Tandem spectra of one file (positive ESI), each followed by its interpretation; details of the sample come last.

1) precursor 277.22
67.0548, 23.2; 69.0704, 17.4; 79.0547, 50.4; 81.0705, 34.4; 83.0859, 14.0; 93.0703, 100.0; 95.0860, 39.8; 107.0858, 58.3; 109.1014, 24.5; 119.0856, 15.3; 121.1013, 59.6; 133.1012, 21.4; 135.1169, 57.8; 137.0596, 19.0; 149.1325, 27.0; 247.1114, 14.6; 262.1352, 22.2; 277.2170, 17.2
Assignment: By mass alone: 69.0704 C5H9+, 67.0548 C5H7+. tR 8.8 min.

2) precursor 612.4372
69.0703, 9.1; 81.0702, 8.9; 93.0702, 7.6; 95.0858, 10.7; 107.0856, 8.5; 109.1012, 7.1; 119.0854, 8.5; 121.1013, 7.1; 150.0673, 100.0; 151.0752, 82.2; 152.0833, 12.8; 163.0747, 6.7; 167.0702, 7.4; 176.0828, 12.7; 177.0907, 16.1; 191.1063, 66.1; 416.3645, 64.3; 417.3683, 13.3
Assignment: By mass alone: 119.0854 C9H11+, 109.1012 C8H13+, 107.0856 C8H11+, 95.0858 C7H11+, 93.0702 C7H9+, 81.0702 C6H9+, 69.0703 C5H9+. tR 8.9 min.

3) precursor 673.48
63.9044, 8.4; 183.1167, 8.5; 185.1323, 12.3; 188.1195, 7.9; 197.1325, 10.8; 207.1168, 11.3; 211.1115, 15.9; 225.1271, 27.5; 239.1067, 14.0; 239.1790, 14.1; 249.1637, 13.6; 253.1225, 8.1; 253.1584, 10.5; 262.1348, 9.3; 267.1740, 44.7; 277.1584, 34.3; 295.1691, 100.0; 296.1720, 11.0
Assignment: Not annotated. tR 8.8 min.

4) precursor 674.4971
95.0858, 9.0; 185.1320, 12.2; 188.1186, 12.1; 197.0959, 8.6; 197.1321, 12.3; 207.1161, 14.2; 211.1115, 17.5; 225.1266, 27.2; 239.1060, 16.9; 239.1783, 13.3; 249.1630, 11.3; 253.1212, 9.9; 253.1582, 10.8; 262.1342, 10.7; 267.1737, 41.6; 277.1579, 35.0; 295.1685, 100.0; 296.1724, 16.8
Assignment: By mass alone: 95.0858 C7H11+. tR 8.8 min.

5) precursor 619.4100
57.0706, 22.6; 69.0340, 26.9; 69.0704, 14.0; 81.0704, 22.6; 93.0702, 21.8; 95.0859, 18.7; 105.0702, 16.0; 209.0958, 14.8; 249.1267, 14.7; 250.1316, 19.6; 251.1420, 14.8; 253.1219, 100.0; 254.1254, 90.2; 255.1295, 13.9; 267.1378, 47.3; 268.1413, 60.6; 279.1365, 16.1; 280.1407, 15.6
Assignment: By mass alone: 105.0702 C8H9+, 95.0859 C7H11+, 93.0702 C7H9+, 81.0704 C6H9+, 69.0704 C5H9+, 69.0340 C4H5O+. tR 8.9 min.

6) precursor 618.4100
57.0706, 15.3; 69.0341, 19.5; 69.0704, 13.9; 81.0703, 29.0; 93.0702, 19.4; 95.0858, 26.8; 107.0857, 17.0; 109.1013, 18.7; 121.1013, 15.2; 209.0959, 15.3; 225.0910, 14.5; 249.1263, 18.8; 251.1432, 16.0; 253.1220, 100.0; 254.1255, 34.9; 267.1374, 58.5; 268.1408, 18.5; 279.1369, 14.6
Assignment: Best ion formula, uncertain: C36H57O8+. The selected precursor is its M+1 isotope peak. (p = 0.78). tR 8.9 min.

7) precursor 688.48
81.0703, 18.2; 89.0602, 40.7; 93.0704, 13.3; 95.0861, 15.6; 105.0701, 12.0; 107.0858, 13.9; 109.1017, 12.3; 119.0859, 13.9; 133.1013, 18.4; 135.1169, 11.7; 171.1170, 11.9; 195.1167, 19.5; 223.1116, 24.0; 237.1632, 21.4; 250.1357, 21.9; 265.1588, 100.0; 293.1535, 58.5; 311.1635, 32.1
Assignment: By mass alone: 171.1170 C13H15+, 119.0859 C9H11+, 109.1017 C8H13+, 107.0858 C8H11+, 105.0701 C8H9+, 95.0861 C7H11+, 93.0704 C7H9+, 89.0602 C4H9O2+, 81.0703 C6H9+. tR 8.8 min.

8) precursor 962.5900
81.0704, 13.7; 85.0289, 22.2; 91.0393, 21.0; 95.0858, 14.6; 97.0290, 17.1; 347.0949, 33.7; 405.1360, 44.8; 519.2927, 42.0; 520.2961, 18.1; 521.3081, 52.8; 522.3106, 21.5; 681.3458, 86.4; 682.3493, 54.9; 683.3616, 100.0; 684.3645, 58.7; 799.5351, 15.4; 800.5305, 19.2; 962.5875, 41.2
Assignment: By mass alone: 97.0290 C5H5O2+, 95.0858 C7H11+, 91.0393 C3H7O3+, 85.0289 C4H5O2+, 81.0704 C6H9+. tR 8.8 min.

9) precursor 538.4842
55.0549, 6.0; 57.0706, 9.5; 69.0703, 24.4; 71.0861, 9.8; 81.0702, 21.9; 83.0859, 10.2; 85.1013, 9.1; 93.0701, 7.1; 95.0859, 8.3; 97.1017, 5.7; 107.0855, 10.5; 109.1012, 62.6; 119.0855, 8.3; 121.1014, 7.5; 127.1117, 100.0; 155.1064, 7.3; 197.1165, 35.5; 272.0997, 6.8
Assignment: By mass alone: 127.1117 C8H15O+, 119.0855 C9H11+, 109.1012 C8H13+, 107.0855 C8H11+, 97.1017 C7H13+, 95.0859 C7H11+, 93.0701 C7H9+, 85.1013 C6H13+, 83.0859 C6H11+, 81.0702 C6H9+, 71.0861 C5H11+, 69.0703 C5H9+. tR 8.9 min.

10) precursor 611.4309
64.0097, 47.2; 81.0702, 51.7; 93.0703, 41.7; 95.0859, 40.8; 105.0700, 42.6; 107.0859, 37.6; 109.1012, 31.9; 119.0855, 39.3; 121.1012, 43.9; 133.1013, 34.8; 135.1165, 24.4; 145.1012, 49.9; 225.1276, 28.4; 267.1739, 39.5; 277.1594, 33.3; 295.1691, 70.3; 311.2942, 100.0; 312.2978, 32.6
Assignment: By mass alone: 119.0855 C9H11+, 109.1012 C8H13+, 107.0859 C8H11+, 105.0700 C8H9+, 95.0859 C7H11+, 93.0703 C7H9+, 81.0702 C6H9+. tR 8.8 min.

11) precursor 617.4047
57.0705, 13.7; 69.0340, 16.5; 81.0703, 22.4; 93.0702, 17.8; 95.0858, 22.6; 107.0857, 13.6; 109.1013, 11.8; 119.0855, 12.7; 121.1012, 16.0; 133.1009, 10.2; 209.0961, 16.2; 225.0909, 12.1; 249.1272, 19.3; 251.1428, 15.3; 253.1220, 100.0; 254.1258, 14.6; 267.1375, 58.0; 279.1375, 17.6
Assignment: By mass alone: 119.0855 C9H11+, 109.1013 C8H13+, 107.0857 C8H11+, 95.0858 C7H11+, 93.0702 C7H9+, 81.0703 C6H9+, 69.0340 C4H5O+. tR 8.9 min.

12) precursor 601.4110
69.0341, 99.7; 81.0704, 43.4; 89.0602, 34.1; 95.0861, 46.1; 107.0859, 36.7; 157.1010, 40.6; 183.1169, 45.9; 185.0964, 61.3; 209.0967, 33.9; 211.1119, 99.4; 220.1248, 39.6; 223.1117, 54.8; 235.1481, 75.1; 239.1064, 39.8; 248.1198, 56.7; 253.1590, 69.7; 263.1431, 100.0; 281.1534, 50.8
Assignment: By mass alone: 157.1010 C12H13+, 107.0859 C8H11+, 95.0861 C7H11+, 89.0602 C4H9O2+, 81.0704 C6H9+, 69.0341 C4H5O+. tR 8.9 min.

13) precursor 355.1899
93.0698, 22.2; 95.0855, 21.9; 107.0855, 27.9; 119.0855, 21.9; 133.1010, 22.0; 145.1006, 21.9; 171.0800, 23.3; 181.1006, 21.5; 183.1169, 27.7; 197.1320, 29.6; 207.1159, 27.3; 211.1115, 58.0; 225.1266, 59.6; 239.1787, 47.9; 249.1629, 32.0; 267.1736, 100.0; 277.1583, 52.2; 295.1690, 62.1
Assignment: By mass alone: 119.0855 C9H11+, 107.0855 C8H11+, 95.0855 C7H11+, 93.0698 C7H9+. tR 8.8 min.

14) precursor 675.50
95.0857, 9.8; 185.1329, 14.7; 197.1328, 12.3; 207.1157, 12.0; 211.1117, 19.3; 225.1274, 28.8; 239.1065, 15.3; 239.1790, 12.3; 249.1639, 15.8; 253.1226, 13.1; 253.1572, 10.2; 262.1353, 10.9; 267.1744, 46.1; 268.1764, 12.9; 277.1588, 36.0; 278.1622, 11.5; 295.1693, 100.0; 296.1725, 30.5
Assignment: By mass alone: 95.0857 C7H11+. tR 8.8 min.

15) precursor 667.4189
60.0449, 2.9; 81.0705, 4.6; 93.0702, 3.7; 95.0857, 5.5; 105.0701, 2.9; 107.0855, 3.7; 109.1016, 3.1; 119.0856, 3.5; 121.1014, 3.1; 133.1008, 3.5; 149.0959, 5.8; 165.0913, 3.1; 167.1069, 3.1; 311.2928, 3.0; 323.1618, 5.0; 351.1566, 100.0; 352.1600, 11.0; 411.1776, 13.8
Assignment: By mass alone: 149.0959 C10H13O+, 95.0857 C7H11+. tR 8.8 min.

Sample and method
Source: Euphorbiaceae
Mass spectrometer: Q-Exactive Plus
Preparation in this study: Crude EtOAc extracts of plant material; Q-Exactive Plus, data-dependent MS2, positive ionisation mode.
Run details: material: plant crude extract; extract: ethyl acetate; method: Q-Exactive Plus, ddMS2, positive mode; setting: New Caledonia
Project: New Caledonian Euphorbiaceae part1
